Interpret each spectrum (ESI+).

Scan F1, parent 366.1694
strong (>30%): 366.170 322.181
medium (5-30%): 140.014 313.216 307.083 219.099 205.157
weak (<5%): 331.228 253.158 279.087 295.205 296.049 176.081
Tentative composition C22H24NO4+. Confidence 0.59. It comes off at 316 s.
Peak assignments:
- 366.170 C22H24NO4+ (precursor)
- 322.181 C21H24NO2+ (CO2 lost)
- 253.158 C18H21O+ (C4H3NO3 lost)

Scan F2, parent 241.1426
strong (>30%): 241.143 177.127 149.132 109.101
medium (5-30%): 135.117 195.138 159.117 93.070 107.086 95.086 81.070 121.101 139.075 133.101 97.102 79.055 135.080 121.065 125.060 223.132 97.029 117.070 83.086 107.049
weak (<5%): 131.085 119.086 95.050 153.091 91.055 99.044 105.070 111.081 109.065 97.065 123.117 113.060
Ion C13H21O4+, likely [M+H]+ of C13H20O4; structure open. Confidence 0.80. It comes off at 320 s.
Possible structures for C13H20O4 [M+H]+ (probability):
- 4-heptyl-3,3a,4,6a-tetrahydrofuro[2,3-c]furan-2,6-dione, CCCCCCCC1OC(=O)C2OC(=O)CC12, p=0.11
- none of these, p=0.89
Peak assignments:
- 241.143 C13H21O4+ (precursor)
- 223.132 C13H19O3+ (H2O lost)
- 195.138 C12H19O2+ (CH2O2 lost)
- 177.127 C12H17O+ (CH2O2 + H2O lost)
- 159.117 C12H15+ (CH6O4 lost)
- 149.132 C11H17+ (C2H4O4 lost)
- 139.075 C8H11O2+ (C5H10O2 lost)
- 135.117 C10H15+ (C3H6O4 lost)
- 135.080 C9H11O+ (C4H10O3 lost)
- 133.101 C10H13+ (C3H8O4 lost)
- 131.085 C10H11+ (C3H10O4 lost)
- 125.060 C7H9O2+ (C6H12O2 lost)
- 121.101 C9H13+ (C4H8O4 lost)
- 121.065 C8H9O+ (C5H12O3 lost)
- 119.086 C9H11+ (C4H10O4 lost)
- 117.070 C9H9+ (C4H12O4 lost)
- 109.101 C8H13+ (C5H8O4 lost)
- 107.086 C8H11+ (C5H10O4 lost)
- 107.049 C7H7O+ (C6H14O3 lost)
- 97.102 C7H13+ (C6H8O4 lost)
- 97.029 C5H5O2+ (C8H16O2 lost)
- 95.086 C7H11+ (C6H10O4 lost)
- 93.070 C7H9+ (C6H12O4 lost)
- 83.086 C6H11+ (C7H10O4 lost)
- 81.070 C6H9+ (C7H12O4 lost)
- 79.055 C6H7+ (C7H14O4 lost)

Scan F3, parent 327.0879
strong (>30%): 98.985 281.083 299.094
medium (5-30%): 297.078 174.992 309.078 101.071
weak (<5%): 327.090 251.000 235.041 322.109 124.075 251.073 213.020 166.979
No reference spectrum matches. Formula: undetermined. Mass differences fit CO to 299.094, CH2O to 297.078, CH2O2 to 281.083. By mass alone: 101.071 C4H9N2O+. It comes off at 323 s.

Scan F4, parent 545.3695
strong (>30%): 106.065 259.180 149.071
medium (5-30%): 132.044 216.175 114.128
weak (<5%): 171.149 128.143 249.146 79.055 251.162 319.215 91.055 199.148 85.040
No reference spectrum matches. Candidate ion formulas, none certain: C30H49N4O5+, score 0.30. By mass alone: 114.128 C7H16N+, 106.065 C7H8N+. It comes off at 323 s.

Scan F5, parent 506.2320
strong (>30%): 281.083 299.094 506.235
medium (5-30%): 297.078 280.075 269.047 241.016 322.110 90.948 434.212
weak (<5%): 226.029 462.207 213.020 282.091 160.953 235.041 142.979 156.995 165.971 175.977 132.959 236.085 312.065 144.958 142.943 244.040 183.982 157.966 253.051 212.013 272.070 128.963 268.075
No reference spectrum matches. Candidate ion formulas, none certain: C25H36N3O6S+, score 0.31. It comes off at 324 s.

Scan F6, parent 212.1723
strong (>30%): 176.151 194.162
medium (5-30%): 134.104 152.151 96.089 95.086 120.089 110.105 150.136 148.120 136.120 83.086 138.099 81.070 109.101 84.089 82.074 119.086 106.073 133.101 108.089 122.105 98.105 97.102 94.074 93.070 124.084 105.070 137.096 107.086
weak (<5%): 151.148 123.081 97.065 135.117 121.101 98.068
The ion is C13H23O2+. The selected precursor is its M+1 isotope peak. It comes off at 329 s.

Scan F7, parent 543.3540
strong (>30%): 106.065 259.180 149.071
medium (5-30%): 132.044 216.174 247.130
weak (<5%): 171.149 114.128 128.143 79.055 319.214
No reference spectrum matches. Candidate ion formulas, none certain: C30H47N4O5+, score 0.22. By mass alone: 106.065 C7H8N+. It comes off at 332 s.

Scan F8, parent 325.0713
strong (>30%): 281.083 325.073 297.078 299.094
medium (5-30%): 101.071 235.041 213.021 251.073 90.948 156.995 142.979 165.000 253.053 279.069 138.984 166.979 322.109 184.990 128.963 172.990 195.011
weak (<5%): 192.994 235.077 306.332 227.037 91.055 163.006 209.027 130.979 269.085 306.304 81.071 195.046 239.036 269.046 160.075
Probably not a sample metabolite as such: iron adduct ion, FeC14H21O5+. Confidence 0.85. It comes off at 333 s.

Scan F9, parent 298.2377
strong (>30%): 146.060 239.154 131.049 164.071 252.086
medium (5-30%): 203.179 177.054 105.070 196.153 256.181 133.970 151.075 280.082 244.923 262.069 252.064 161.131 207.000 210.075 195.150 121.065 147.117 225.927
Tentative composition C17H32NO3+. It comes off at 336 s.

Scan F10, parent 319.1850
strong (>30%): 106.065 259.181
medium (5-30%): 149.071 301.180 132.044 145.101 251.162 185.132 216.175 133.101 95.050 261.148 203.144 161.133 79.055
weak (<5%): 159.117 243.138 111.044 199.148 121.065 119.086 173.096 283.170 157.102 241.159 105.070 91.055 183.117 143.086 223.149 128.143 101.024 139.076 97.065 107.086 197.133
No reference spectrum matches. Formula: undetermined. By mass alone: 161.133 C12H17+, 145.101 C11H13+, 133.101 C10H13+, 106.065 C7H8N+, 95.050 C6H7O+, 79.055 C6H7+. It comes off at 338 s.

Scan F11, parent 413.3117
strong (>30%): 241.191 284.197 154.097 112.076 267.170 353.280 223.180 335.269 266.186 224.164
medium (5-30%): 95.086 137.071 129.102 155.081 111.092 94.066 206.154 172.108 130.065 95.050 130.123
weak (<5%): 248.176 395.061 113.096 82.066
Tentative composition C21H41N4O4+. Confidence 0.57. It comes off at 338 s.
Peak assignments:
- 353.280 C20H37N2O3+ (CH4N2O lost)
- 335.269 C20H35N2O2+ (CH6N2O2 lost)
- 284.197 C14H26N3O3+ (C7H15NO lost)
- 267.170 C14H23N2O3+ (C7H18N2O lost)
- 266.186 C14H24N3O2+ (C7H17NO2 lost)
- 241.191 C13H25N2O2+ (C8H16N2O2 lost)
- 224.164 C13H22NO2+ (C8H19N3O2 lost)
- 223.180 C13H23N2O+ (C8H18N2O3 lost)
- 206.154 C13H20NO+
- 172.108 C7H14N3O2+
- 155.081 C7H11N2O2+
- 154.097 C7H12N3O+
- 137.071 C7H9N2O+
- 130.123 C7H16NO+
- 130.065 C9H8N+
- 129.102 C6H13N2O+
- 112.076 C6H10NO+
- 111.092 C6H11N2+
- 95.086 C7H11+
- 95.050 C6H7O+
- 94.066 C6H8N+

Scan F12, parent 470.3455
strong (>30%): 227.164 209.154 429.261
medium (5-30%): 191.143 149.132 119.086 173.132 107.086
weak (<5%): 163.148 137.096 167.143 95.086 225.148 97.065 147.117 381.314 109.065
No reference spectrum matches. Formula: undetermined. By mass alone: 173.132 C13H17+, 149.132 C11H17+, 119.086 C9H11+, 107.086 C8H11+. It comes off at 340 s.

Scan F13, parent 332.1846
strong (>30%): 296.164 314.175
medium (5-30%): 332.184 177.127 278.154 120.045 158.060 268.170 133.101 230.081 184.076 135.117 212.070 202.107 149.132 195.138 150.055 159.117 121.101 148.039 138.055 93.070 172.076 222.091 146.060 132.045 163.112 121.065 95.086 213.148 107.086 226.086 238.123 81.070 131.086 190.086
Tentative composition C19H26NO4+. This scan alone may not settle the call. Confidence 0.88. It comes off at 342 s.
Peak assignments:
- 332.184 C19H26NO4+ (precursor)
- 314.175 C19H24NO3+ (H2O lost)
- 296.164 C19H22NO2+ (2 H2O lost)
- 278.154 C19H20NO+ (3 H2O lost)
- 268.170 C18H22NO+ (CH2O2 + H2O lost)
- 238.123 C16H16NO+ (C3H10O3 lost)
- 230.081 C13H12NO3+ (C6H14O lost)
- 213.148 C12H21O3+ (C7H5NO lost)
- 202.107 C9H16NO4+ (C10H10 lost)
- 195.138 C12H19O2+ (C7H7NO2 lost)
- 190.086 C11H12NO2+ (C8H14O2 lost)
- 184.076 C12H10NO+ (C7H16O3 lost)
- 177.127 C12H17O+ (C7H9NO3 lost)
- 172.076 C11H10NO+ (C8H16O3 lost)
- 163.112 C11H15O+ (C8H11NO3 lost)
- 159.117 C12H15+ (C7H11NO4 lost)
- 158.060 C10H8NO+ (C9H18O3 lost)
- 150.055 C8H8NO2+ (C11H18O2 lost)
- 149.132 C11H17+ (C8H9NO4 lost)
- 148.039 C8H6NO2+ (C11H20O2 lost)
- 146.060 C9H8NO+ (C10H18O3 lost)
- 138.055 C7H8NO2+ (C12H18O2 lost)
- 135.117 C10H15+ (C9H11NO4 lost)
- 133.101 C10H13+ (C9H13NO4 lost)
- 132.045 C8H6NO+
- 131.086 C10H11+
- 121.101 C9H13+
- 121.065 C8H9O+
- 120.045 C7H6NO+
- 107.086 C8H11+
- 95.086 C7H11+
- 93.070 C7H9+
- 81.070 C6H9+

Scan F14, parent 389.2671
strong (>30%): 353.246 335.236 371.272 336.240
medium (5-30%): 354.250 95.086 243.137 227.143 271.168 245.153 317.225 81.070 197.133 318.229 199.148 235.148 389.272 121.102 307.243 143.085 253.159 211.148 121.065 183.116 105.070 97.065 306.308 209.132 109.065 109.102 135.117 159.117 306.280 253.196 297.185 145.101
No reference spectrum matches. Formula: undetermined. Mass differences fit 2 H2O to 353.246, 3 H2O to 335.236. By mass alone: 159.117 C12H15+, 145.101 C11H13+, 143.085 C11H11+, 135.117 C10H15+, 121.102 C9H13+, 121.065 C8H9O+, 109.102 C8H13+, 109.065 C7H9O+, 105.070 C8H9+, 97.065 C6H9O+, 95.086 C7H11+, 81.070 C6H9+. It comes off at 342 s.

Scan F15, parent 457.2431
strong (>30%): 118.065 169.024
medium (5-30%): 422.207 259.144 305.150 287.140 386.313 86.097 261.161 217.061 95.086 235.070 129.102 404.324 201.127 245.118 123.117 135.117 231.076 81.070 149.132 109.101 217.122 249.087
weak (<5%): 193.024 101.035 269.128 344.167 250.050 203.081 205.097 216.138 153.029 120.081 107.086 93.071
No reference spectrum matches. Formula: undetermined. Mass differences fit H2O + NH3 to 422.207. By mass alone: 169.024 C6H5N2O4+, 149.132 C11H17+, 135.117 C10H15+, 129.102 C6H13N2O+, 123.117 C9H15+, 118.065 C8H8N+, 109.101 C8H13+, 95.086 C7H11+, 86.097 C5H12N+, 81.070 C6H9+. It comes off at 344 s.

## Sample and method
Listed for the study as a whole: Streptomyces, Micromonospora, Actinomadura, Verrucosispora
Instrument: Q Exactive
Preparation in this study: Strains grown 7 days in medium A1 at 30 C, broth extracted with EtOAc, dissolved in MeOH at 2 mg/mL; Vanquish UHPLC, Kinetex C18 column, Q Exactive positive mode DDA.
Time: 7 days
Strain: PTE-036
Medium: medium A1
Method: Q Exactive, C18, positive mode
Extract: ethyl acetate
Material: bacterial culture crude extract
Dataset: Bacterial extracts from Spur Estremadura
